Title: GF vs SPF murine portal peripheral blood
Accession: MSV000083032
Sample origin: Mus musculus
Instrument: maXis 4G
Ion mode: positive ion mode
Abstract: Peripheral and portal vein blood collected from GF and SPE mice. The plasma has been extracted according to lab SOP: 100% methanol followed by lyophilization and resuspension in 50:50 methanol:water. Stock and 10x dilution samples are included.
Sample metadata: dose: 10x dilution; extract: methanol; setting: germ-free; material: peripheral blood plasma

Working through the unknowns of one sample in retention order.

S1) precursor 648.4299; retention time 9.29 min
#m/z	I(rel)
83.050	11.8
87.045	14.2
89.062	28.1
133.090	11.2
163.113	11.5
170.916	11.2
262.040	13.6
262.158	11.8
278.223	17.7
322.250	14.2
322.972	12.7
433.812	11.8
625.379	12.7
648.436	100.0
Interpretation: Tentative composition C33H62NO11+. This spectrum alone may not be enough to confirm it.

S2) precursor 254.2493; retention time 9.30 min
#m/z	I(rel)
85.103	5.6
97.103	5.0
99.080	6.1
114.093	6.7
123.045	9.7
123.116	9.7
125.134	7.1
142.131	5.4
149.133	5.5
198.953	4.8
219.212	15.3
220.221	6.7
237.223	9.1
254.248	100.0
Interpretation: Ion formula C16H32NO+; adduct and structure open. A better scan would help confirm this.

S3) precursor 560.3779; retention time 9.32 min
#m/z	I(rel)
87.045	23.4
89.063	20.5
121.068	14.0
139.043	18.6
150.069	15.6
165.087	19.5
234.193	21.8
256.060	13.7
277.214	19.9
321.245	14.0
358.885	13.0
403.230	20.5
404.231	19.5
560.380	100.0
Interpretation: Tentative composition C29H54NO9+. This spectrum alone may not be enough to confirm it.

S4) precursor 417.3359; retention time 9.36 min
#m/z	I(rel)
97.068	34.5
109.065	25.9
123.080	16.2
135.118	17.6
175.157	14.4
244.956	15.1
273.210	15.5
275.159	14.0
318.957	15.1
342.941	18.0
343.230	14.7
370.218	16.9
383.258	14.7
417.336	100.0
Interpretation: Tentative composition C27H45O3+. Much of the strong signal is not assigned to this ion.

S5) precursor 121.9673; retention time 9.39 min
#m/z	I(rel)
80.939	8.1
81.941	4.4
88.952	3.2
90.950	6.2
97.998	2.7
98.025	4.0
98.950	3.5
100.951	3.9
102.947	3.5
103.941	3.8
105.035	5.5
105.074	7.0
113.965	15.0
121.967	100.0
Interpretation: Reads as inorganic or metal-containing ion. (p = 0.65)

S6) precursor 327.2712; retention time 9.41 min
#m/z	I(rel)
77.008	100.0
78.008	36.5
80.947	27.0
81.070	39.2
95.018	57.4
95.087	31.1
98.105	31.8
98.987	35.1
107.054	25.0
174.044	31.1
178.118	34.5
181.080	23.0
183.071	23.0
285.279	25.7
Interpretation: No annotation.

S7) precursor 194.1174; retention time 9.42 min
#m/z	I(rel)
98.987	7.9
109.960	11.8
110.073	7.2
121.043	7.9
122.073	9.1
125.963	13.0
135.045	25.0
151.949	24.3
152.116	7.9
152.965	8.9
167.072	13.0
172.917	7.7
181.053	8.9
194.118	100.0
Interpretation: Tentative composition C11H16NO2+.

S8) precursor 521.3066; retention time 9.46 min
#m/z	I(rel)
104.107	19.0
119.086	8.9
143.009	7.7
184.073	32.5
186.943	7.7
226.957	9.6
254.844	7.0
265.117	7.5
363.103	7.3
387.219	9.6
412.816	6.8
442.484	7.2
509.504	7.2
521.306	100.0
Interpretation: Not annotated.
